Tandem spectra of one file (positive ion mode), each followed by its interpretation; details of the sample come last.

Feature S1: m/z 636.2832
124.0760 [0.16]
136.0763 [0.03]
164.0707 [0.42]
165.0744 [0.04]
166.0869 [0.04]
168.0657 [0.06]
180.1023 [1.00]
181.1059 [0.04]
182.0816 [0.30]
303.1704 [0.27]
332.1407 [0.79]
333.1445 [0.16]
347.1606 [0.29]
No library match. Formula: undetermined. Fragments with one fitting formula: 168.0657 C8H10NO3+, 124.0760 C7H10NO+. It comes off at 228 s.

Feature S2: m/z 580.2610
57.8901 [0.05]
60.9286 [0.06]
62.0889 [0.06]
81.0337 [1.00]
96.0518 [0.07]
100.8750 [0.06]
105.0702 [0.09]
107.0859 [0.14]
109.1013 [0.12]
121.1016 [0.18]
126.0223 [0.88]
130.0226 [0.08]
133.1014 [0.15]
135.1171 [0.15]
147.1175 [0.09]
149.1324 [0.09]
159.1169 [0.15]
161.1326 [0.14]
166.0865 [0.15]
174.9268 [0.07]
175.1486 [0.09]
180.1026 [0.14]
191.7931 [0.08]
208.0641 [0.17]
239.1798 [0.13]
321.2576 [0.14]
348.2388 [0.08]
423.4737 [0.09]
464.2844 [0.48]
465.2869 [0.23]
Likely formula C26H45NO9S2 ([M+H]+, ion C26H46NO9S2+). Likely class: Steroids and steroid derivatives. Estimated probability 0.73. It comes off at 209 s.
Assigned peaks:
  81.0337 C5H5O+
  105.0702 C8H9+
  107.0859 C8H11+
  109.1013 C8H13+
  121.1016 C9H13+
  126.0223 C2H8NO3S+
  133.1014 C10H13+
  135.1171 C10H15+
  147.1175 C11H15+
  149.1324 C11H17+
  159.1169 C12H15+
  161.1326 C12H17+
  166.0865 C9H12NO2+
  175.1486 C13H19+
  180.1026 C10H14NO2+
  208.0641 C7H14NO4S+
  239.1798 C18H23+
  321.2576 C24H33+
Chance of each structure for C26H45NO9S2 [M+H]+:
  Taurochenodeoxycholic acid 7-sulfate, CC(CCC(=O)NCCS(=O)(=O)O)C1CCC2C3C(OS(=O)(=O)O)CC4CC(O)CCC4(C)C3CCC12C: 14%
  Taurochenodeoxycholic acid 3-sulfate, CC(CCC(=O)NCCS(=O)(=O)O)C1CCC2C3C(O)CC4CC(OS(=O)(=O)O)CCC4(C)C3CCC12C: 6%
  other: 80%

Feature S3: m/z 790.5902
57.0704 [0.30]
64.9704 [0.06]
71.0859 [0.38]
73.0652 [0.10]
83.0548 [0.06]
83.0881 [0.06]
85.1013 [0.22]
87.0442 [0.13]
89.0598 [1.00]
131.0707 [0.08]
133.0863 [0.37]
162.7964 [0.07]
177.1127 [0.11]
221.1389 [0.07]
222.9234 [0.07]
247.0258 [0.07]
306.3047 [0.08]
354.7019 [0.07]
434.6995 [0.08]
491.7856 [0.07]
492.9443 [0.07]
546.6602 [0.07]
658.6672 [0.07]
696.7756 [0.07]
Likely formula C39H80O14 ([M+NH4]+, ion C39H84NO14+). Likely class: Organooxygen compounds. Estimated probability 0.86. It comes off at 358 s.
Assigned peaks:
  57.0704 C4H9+
  71.0859 C5H11+
  73.0652 C4H9O+
  85.1013 C6H13+
  87.0442 C4H7O2+
  89.0598 C4H9O2+
  131.0707 C6H11O3+
  133.0863 C6H13O3+
  177.1127 C8H17O4+
  221.1389 C10H21O5+
Chance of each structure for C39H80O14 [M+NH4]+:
  CCCCCCCCCCCCCOCCOCCOCCOCCOCCOCCOCCOCCOCCOCCOCCOCCOCCO: 26%
  CC(C)CCCCCCCCCCOCCOCCOCCOCCOCCOCCOCCOCCOCCOCCOCCOCCOCCO: 5%
  other: 69%

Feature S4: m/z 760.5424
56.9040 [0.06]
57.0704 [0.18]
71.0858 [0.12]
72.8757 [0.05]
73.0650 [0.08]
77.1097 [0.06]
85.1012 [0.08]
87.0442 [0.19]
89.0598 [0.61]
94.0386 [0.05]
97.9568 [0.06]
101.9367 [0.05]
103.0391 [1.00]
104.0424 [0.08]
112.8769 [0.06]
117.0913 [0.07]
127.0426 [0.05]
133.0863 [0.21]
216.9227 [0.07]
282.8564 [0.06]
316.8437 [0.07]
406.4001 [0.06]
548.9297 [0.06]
Tentatively CCCCCCCCCCCCCOCCOCCOCCOCCOCCOCCOCCOCCOCCOCCOCCOCC(=O)O or a related isomer (C37H74O14, [M+NH4]+). Likely class: Carboxylic acids and derivatives. Estimated probability 0.54. It comes off at 371 s.
Assigned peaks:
  57.0704 C4H9+
  71.0858 C5H11+
  73.0650 C4H9O+
  85.1012 C6H13+
  87.0442 C4H7O2+
  89.0598 C4H9O2+
  103.0391 C4H7O3+
  117.0913 C6H13O2+
  133.0863 C6H13O3+
Chance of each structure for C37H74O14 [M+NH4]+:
  CCCCCCCCCCCCCOCCOCCOCCOCCOCCOCCOCCOCCOCCOCCOCCOCC(=O)O: 54%
  other: 46%

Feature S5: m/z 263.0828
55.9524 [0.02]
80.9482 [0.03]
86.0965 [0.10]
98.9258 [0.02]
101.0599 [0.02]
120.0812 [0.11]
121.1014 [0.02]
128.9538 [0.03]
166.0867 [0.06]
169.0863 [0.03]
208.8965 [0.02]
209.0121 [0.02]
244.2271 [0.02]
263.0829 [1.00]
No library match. Formula: undetermined. Fragments with one fitting formula: 121.1014 C9H13+, 86.0965 C5H12N+. Possible markers: 86.0965 (leucine or isoleucine immonium). It comes off at 246 s.

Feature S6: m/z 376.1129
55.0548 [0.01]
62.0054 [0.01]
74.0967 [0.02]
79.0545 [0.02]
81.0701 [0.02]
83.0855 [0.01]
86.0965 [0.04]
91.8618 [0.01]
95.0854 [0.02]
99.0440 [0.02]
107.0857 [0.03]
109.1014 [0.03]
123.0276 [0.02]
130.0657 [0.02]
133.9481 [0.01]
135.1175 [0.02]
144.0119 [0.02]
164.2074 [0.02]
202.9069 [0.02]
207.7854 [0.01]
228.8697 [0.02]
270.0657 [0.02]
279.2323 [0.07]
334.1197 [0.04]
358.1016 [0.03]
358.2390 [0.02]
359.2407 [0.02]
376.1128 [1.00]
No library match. Formula: undetermined. Neutral losses: H2O to 358.1016. Fragments with one fitting formula: 135.1175 C10H15+, 130.0657 C9H8N+, 109.1014 C8H13+, 107.0857 C8H11+, 99.0440 C5H7O2+, 95.0854 C7H11+, 86.0965 C5H12N+, 83.0855 C6H11+, 81.0701 C6H9+, 79.0545 C6H7+, 74.0967 C4H12N+, 55.0548 C4H7+. Possible markers: 130.0657 (indole methylene), 86.0965 (leucine or isoleucine immonium). It comes off at 240 s.

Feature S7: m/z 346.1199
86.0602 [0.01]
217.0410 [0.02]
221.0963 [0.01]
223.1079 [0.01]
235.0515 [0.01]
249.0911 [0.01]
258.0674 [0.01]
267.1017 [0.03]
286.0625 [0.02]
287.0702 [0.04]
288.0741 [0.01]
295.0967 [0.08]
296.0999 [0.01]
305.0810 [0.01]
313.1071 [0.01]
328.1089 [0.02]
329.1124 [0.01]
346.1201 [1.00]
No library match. Ranked ion formulas (unconfirmed): C17H17FN3O4+ (score 0.83, explains 86%); C20H16N3O3+ (score 0.09, explains 65%). If right, neutral C17H16FN3O4, [M+H]+. If C17H17FN3O4+: fragments: 328.1089 C17H15FN3O3+, 286.0625 C14H9FN3O3+, 223.1079 C11H15N2O3+, 221.0963 C16H13O+, 86.0602 C4H8NO+. Neutral losses: H2O to 328.1089. It comes off at 187 s.

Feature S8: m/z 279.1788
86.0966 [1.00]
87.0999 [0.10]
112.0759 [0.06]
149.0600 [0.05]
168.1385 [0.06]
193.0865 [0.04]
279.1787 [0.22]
Likely O=C(CCCCc1ccc(O)c(O)c1)N1CCCCC1 (C16H23NO3, [M+H]+). What was isolated is the M+1 isotope of that ion. Estimated probability 0.70. It comes off at 217 s.

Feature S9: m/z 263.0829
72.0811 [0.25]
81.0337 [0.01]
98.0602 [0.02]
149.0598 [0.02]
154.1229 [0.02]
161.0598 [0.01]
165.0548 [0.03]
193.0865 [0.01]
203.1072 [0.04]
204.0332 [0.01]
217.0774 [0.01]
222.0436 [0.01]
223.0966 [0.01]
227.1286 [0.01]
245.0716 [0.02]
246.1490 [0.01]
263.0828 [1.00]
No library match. Ranked ion formulas (unconfirmed): C13H12FN2O3+ (score 0.60, explains 63%). If right, neutral C13H11FN2O3, [M+H]+. If C13H12FN2O3+: main product ions: 245.0716 C13H10FN2O2+, 217.0774 C12H10FN2O+, 165.0548 C9H9O3+, 149.0598 C9H9O2+, 98.0602 C5H8NO+. It comes off at 198 s.

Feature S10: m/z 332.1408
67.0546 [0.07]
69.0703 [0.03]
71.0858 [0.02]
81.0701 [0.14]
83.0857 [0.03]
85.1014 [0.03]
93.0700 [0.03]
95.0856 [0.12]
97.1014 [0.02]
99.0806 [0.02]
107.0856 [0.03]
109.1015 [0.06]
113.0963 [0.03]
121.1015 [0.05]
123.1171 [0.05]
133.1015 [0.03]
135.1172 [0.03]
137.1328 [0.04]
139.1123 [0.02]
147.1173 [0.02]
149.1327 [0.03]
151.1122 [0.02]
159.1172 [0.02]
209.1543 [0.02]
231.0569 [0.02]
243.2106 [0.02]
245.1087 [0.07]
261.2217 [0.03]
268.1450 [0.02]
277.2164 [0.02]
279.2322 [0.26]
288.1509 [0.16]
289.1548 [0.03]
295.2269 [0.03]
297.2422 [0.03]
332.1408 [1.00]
Likely formula C17H18FN3O3 ([M+H]+, ion C17H19FN3O3+). Likely class: Quinolines and derivatives. Estimated probability 0.98. It comes off at 243 s.
Assigned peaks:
  67.0546 C5H7+
  69.0703 C5H9+
  71.0858 C5H11+
  81.0701 C6H9+
  83.0857 C6H11+
  85.1014 C6H13+
  93.0700 C7H9+
  95.0856 C7H11+
  97.1014 C7H13+
  99.0806 C6H11O+
  107.0856 C8H11+
  109.1015 C8H13+
  113.0963 C7H13O+
  121.1015 C9H13+
  123.1171 C9H15+
  133.1015 C10H13+
  135.1172 C10H15+
  139.1123 C9H15O+
  147.1173 C11H15+
  149.1327 C11H17+
  151.1122 C10H15O+
  159.1172 C12H15+
  231.0569 C12H8FN2O2+
  268.1450 C16H18N3O+
  288.1509 C16H19FN3O+
  332.1408 precursor

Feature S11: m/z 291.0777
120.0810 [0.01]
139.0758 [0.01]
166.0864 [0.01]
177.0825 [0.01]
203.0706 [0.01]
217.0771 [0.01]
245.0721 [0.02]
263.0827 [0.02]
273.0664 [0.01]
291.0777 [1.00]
Likely formula C14H11FN2O4 ([M+H]+, ion C14H12FN2O4+). Estimated probability 0.86. It comes off at 184 s.
Assigned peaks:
  120.0810 C8H10N+
  177.0825 C10H10FN2+
  203.0706 C12H11O3+
  217.0771 C12H10FN2O+
  245.0721 C13H10FN2O2+
  263.0827 C13H12FN2O3+
  291.0777 precursor
Chance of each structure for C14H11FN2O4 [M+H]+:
  CC1(CC(=O)O)c2ccc(F)cc2-c2[nH]c(=O)c(=O)[nH]c21: 11%
  other: 89%

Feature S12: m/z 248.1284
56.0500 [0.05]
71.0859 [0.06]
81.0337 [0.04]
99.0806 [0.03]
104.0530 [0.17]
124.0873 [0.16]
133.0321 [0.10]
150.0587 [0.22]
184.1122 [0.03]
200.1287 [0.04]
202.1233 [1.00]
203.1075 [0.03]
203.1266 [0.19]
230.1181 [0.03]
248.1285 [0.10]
Likely formula C14H17NO3 ([M+H]+, ion C14H18NO3+). Estimated probability 0.88. It comes off at 212 s.
Assigned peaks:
  56.0500 C3H6N+
  71.0859 C5H11+
  81.0337 C5H5O+
  202.1233 C13H16NO+
  248.1285 precursor

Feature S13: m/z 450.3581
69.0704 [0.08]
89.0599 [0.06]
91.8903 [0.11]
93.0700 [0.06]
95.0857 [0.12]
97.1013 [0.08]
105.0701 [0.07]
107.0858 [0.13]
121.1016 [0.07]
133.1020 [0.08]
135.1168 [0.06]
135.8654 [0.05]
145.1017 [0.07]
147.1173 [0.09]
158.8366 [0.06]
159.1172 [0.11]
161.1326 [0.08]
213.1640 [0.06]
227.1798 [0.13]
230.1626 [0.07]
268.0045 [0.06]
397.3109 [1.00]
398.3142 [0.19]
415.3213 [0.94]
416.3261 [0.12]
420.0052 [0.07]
Likely formula C27H44O4 ([M+NH4]+, ion C27H48NO4+). Likely class: Steroids and steroid derivatives. Estimated probability 0.85. It comes off at 328 s.
Assigned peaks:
  69.0704 C5H9+
  93.0700 C7H9+
  95.0857 C7H11+
  97.1013 C7H13+
  105.0701 C8H9+
  107.0858 C8H11+
  121.1016 C9H13+
  133.1020 C10H13+
  135.1168 C10H15+
  145.1017 C11H13+
  147.1173 C11H15+
  159.1172 C12H15+
  161.1326 C12H17+
  213.1640 C16H21+
  227.1798 C17H23+
  397.3109 C27H41O2+
  415.3213 C27H43O3+
Chance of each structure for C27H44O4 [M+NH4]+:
  3beta,7alpha-Dihydroxy-5-cholestenoate, CC(CCCC(C)C1CCC2C3C(O)C=C4CC(O)CCC4(C)C3CCC12C)C(=O)O: 17%
  CC(CCCC(C)C1CCC2C3=CCC4CC(O)CCC4(C)C3CC(O)C21C)C(=O)O (in silico): 3%
  other: 80%

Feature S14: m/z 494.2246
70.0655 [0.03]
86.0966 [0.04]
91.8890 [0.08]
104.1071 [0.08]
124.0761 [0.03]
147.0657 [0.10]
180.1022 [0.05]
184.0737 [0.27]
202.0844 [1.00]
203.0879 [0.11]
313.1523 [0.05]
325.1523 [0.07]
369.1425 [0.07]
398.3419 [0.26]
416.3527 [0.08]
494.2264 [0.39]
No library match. Formula: undetermined. Fragments with one fitting formula: 147.0657 C6H11O4+, 104.1071 C5H14NO+. It comes off at 204 s.

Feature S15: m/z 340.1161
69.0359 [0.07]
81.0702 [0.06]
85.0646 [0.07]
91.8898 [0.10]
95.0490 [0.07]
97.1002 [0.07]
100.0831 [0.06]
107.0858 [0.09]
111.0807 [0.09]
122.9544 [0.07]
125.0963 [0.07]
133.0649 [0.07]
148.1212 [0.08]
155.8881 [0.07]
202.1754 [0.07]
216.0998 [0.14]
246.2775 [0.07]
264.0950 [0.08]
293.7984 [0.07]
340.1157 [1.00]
Ion formula probably C17H19NNaO5+. This ion alone may not settle the call. It comes off at 226 s.

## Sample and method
Organism: Homo sapiens
Mass spectrometer: Q Exactive
Preparation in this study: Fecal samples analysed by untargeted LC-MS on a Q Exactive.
Clinical group: inflammatory bowel disease
Material: feces
Study: IBD Stool Samples Metabolomics
Keywords: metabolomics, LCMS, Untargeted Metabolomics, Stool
